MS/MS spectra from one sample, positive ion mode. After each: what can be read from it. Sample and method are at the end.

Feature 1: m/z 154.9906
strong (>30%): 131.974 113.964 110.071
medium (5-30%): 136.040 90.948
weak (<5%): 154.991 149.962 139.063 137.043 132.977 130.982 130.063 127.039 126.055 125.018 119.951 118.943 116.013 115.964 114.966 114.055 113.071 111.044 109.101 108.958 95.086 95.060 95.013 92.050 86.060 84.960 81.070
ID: Reads as inorganic or metal-containing ion. Confidence 0.80. RT = 0.9 min

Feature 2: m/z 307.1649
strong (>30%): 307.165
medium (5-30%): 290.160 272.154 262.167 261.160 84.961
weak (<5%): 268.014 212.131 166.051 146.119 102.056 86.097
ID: Ion formula probably C16H23N2O4+. RT = 0.9 min

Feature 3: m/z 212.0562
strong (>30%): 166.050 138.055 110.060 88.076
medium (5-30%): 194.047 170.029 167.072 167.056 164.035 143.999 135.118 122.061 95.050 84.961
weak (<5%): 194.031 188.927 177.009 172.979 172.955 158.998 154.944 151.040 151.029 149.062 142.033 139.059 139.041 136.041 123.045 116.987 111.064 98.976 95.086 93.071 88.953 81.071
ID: [M+H]+ of C9H9NO5, probably DIMBOA, COc1ccc2c(c1)OC(O)C(=O)N2O. Class: Benzoxazines. Confidence 0.77. RT = 0.9 min.
Chance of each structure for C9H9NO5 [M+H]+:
  DIMBOA, COc1ccc2c(c1)OC(O)C(=O)N2O 77%
  not listed 23%
Peak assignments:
  166.050 C8H8NO3+ (loss of CH2O2)
  164.035 C8H6NO3+ (loss of CH4O2)
  138.055 C7H8NO2+ (loss of C2H2O3)
  110.060 C6H8NO+ (loss of C3H2O4)
  95.050 C6H7O+ (loss of C3H3NO4)
  81.071 C6H9+ (loss of C3HNO5)

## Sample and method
Source: Zea mays
Acquired on: Q-Exactive
Preparation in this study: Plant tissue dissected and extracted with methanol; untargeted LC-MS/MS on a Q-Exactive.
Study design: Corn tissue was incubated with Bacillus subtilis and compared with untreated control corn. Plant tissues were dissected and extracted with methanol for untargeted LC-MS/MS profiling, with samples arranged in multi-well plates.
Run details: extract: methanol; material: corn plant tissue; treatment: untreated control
Study: Corn-Bacillus Interaction V
Tags: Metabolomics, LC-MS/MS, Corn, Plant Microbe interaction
